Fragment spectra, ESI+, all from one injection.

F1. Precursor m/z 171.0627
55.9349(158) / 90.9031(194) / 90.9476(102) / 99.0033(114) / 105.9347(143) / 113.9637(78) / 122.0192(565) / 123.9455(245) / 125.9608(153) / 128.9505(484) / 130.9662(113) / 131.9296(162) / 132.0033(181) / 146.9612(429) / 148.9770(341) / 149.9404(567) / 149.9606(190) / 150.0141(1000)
Tentative composition C6H12NaO4+. This spectrum alone may not be enough to confirm it. Some main peaks are unassigned, so the spectrum may be mixed. Eluted at 0.3 min.

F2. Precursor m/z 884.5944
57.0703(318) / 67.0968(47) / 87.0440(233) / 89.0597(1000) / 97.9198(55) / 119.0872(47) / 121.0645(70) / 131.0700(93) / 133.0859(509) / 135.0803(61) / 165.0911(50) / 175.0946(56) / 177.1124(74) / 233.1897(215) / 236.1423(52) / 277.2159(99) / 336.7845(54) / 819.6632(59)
Tentatively CC(C)(C)CC(C)(C)c1ccc(OCCOCCOCCOCCOCCOCCOCCOCCOCCOCCOCCOCCOCCOCCOCCO)cc1 (C44H82O16, [M+NH4]+). Likely class: Benzene and substituted derivatives. Confidence 0.63. Eluted at 6.3 min.
Chance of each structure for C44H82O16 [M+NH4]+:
  CC(C)(C)CC(C)(C)c1ccc(OCCOCCOCCOCCOCCOCCOCCOCCOCCOCCOCCOCCOCCOCCOCCO)cc1 (0.63)
  not listed (0.37)
Peak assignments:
  277.2159: C18H29O2+
  236.1423: C17H18N+
  233.1897: C16H25O+
  177.1124: C8H17O4+
  165.0911: C10H13O2+
  135.0803: C9H11O+
  133.0859: C6H13O3+
  131.0700: C6H11O3+
  121.0645: C8H9O+
  89.0597: C4H9O2+
  87.0440: C4H7O2+
  57.0703: C4H9+

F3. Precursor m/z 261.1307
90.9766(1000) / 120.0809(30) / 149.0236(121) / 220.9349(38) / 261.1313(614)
Tentative composition C10H22NaO6+. This ion alone may not settle the call. Some main peaks are unassigned, so the spectrum may be mixed. Eluted at 6.7 min.

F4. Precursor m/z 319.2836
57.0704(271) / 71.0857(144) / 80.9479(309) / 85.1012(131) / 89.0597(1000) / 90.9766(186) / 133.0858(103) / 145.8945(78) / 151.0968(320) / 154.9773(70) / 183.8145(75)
[M+H]+ of C18H38O4; probably Triethylene Glycol Monododecyl Ether, CCCCCCCCCCCCOCCOCCOCCO or a near isomer. Likely class: Organooxygen compounds. Confidence 0.74. Eluted at 7.1 min.
Chance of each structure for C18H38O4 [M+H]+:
  Triethylene Glycol Monododecyl Ether, CCCCCCCCCCCCOCCOCCOCCO (0.74)
  not listed (0.26)
Peak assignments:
  151.0968: C6H15O4+ (loss of C12H24)
  85.1012: C6H13+
  71.0857: C5H11+
  57.0704: C4H9+

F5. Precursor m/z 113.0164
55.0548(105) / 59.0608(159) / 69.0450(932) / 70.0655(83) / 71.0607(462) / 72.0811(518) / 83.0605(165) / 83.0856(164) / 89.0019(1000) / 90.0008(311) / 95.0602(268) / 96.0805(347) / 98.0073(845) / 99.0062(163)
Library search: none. Formula: undetermined. Eluted at 9.0 min.

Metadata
Instrument: Q Exactive
Method: C18 RP UHPLC positive, Q Exactive
Run type: blank
Data set: Neurogerm Core buffer-stored samples.
Keywords: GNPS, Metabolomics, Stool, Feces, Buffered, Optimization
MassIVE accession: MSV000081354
